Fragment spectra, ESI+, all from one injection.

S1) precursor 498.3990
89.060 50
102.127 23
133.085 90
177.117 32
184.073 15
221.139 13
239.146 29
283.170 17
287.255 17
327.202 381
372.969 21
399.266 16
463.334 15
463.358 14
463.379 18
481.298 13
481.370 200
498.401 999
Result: Best ion formula, uncertain: C25H56NO8+. Class: Organooxygen compounds. This scan alone may not settle the call. Eluted at 1.3 min.
Chance of each structure for C25H52O8 [M+NH4]+: CCCCCCCCCC(C)OCCOCCOCCOCCOCCOCCOCCO (in silico), p=8%; CCCCCCCCCCCOCCOCCOCCOCCOCCOCCOCCO, p=7%; other, p=85%
Assigned peaks: 498.401 = C25H56NO8+ (precursor); 327.202 = C14H31O8+ loss of C11H25N; 133.085 = C6H13O3+; 89.060 = C4H9O2+

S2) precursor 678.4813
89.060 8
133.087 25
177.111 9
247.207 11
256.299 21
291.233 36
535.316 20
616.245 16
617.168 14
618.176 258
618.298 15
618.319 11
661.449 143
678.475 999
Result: Best ion formula, uncertain: C35H68NO11+. Eluted at 1.3 min.

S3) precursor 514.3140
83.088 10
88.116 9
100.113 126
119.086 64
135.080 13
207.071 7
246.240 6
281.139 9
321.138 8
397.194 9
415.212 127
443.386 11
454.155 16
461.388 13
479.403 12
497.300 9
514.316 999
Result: Formula candidates: C30H44NO6+ 0.16. Fragments with one fitting formula: 119.086 C9H11+, 100.113 C6H14N+. Eluted at 1.3 min.

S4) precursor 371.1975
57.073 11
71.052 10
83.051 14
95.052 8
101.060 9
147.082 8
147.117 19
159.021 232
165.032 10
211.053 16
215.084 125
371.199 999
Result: Likely metal adduct ion. Eluted at 1.3 min.

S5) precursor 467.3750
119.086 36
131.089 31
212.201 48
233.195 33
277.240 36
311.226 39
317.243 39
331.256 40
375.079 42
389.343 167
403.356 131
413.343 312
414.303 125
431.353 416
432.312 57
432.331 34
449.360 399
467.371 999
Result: Best ion formula, uncertain: C28H51O5+. This scan alone may not settle the call. Eluted at 1.3 min.
Assigned peaks: 467.371 = C28H51O5+ (precursor); 449.360 = C28H49O4+ loss of H2O; 431.353 = C28H47O3+ loss of 2 H2O; 413.343 = C28H45O2+ loss of 3 H2O; 403.356 = C27H47O2+ loss of CH2O2 + H2O; 389.343 = C26H45O2+ loss of C2H6O3; 119.086 = C9H11+

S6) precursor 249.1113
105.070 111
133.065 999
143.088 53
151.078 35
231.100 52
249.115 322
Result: Ion C14H17O4+, likely [M+H]+ of C14H16O4; structure open. This scan alone may not settle the call. Eluted at 1.2 min.
Assigned peaks: 249.115 = C14H17O4+ (precursor); 133.065 = C9H9O+ loss of C5H8O3; 105.070 = C8H9+ loss of C6H8O4

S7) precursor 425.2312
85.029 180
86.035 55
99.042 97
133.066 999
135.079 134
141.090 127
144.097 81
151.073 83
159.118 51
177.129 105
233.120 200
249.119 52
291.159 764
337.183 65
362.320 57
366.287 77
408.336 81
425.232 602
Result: Best ion formula, uncertain: C26H33O5+. This scan alone may not settle the call. Eluted at 1.3 min.
Assigned peaks: 425.232 = C26H33O5+ (precursor); 337.183 = C22H25O3+ loss of C4H8O2; 291.159 = C17H23O4+ loss of C9H10O; 159.118 = C12H15+; 141.090 = C8H13O2+; 133.066 = C9H9O+; 85.029 = C4H5O2+

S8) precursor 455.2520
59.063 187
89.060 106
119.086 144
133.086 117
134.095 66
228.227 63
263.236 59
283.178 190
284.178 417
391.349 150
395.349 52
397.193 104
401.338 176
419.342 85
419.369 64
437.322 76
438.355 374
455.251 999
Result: Fragments with one fitting formula: 119.086 C9H11+, 89.060 C4H9O2+. Possible markers: 89.060 (polyethylene glycol unit). Eluted at 1.3 min.

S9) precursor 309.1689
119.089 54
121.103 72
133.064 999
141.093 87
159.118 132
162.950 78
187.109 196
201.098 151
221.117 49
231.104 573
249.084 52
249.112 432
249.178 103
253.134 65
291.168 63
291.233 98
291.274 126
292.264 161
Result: Best ion formula, uncertain: C17H25O5+. This scan alone may not settle the call. Eluted at 1.3 min.
Assigned peaks: 249.112 = C14H17O4+ loss of C3H8O; 231.104 = C14H15O3+ loss of C3H10O2; 221.117 = C13H17O3+ loss of C4H8O2; 159.118 = C12H15+ loss of C5H10O5; 133.064 = C9H9O+ loss of C8H16O4

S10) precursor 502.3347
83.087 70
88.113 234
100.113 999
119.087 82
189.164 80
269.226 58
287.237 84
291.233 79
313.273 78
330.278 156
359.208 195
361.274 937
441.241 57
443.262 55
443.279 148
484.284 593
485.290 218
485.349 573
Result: Fragments with one fitting formula: 119.087 C9H11+, 100.113 C6H14N+, 88.113 C5H14N+. Eluted at 1.4 min.

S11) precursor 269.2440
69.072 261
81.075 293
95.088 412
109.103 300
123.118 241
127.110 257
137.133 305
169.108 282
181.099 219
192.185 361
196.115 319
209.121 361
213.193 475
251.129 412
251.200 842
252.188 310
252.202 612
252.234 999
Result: No confident match or formula. Eluted at 1.2 min.

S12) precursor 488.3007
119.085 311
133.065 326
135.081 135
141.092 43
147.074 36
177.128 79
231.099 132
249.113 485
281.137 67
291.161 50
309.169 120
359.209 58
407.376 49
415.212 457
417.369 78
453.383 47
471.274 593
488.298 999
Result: Best ion formula, uncertain: C28H42NO6+. Eluted at 1.3 min.
Assigned peaks: 488.298 = C28H42NO6+ (precursor); 471.274 = C28H39O6+ loss of NH3; 415.212 = C24H31O6+ loss of C4H11N; 309.169 = C17H25O5+ loss of C11H17NO; 291.161 = C17H23O4+ loss of C11H19NO2; 249.113 = C14H17O4+; 177.128 = C12H17O+; 141.092 = C8H13O2+; 135.081 = C9H11O+; 133.065 = C9H9O+; 119.085 = C9H11+

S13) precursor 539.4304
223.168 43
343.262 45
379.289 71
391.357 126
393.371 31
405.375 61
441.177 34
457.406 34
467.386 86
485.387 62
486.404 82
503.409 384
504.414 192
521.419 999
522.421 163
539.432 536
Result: Ion C32H59O6+, likely [M+H]+ of C32H58O6; structure open. Eluted at 1.5 min.
Chance of each structure for C32H58O6 [M+H]+: 13,20-dioxodotriacontanedioic acid, O=C(O)CCCCCCCCCCCC(=O)CCCCCCC(=O)CCCCCCCCCCCC(=O)O, p=11%; other, p=89%
Assigned peaks: 539.432 = C32H59O6+ (precursor); 521.419 = C32H57O5+ loss of H2O; 503.409 = C32H55O4+ loss of 2 H2O; 485.387 = C28H53O6+ loss of C4H6; 405.375 = C27H49O2+ loss of C5H10O4; 391.357 = C26H47O2+ loss of C6H12O4; 223.168 = C14H23O2+

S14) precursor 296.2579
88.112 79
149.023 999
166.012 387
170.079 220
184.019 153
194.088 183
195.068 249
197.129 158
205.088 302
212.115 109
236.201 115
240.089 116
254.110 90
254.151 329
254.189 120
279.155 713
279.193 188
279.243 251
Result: Fragments with one fitting formula: 88.112 C5H14N+. Eluted at 1.5 min.

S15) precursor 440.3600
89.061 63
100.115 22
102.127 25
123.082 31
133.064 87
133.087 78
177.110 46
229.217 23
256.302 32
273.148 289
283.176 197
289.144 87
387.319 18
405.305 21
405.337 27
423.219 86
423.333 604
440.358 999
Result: Ion C22H50NO7+, likely [M+NH4]+ of C22H46O7; structure open. Class: Organooxygen compounds. This scan alone may not settle the call. Eluted at 1.1 min.
Chance of each structure for C22H46O7 [M+NH4]+: CCCCCCCCCCOCCOCCOCCOCCOCCOCCO, p=39%; CC(C)CCCCCCCOCCOCCOCCOCCOCCOCCO, p=4%; CCC(C)CCCCCCOCCOCCOCCOCCOCCOCCO (in silico), p=3%; other, p=54%
Assigned peaks: 440.358 = C22H50NO7+ (precursor); 423.333 = C22H47O7+ loss of NH3; 283.176 = C12H27O7+ loss of C10H23N; 256.302 = C17H38N+ loss of C5H12O7; 133.087 = C6H13O3+

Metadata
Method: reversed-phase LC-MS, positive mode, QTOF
Run type: pooled QC
Dataset: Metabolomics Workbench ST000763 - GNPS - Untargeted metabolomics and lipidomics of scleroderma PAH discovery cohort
